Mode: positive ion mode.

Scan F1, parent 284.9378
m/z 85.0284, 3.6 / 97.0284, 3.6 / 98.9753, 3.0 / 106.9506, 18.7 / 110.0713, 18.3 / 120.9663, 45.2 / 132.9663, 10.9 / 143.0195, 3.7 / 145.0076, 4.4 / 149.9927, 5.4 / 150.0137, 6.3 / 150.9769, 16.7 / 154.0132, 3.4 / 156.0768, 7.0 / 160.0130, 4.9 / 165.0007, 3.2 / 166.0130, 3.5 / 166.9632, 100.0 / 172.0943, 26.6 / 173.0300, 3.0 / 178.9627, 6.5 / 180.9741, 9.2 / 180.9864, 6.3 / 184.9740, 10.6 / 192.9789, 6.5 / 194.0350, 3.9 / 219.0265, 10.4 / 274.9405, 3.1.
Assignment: Reads as inorganic or metal-containing ion. A better scan would help confirm this. Confidence 0.78. Retention 14 s.

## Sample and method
Organism: Homo sapiens
Acquired on: Q Exactive
Run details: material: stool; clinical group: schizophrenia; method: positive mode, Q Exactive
Data set: Schizophrenia and aging study
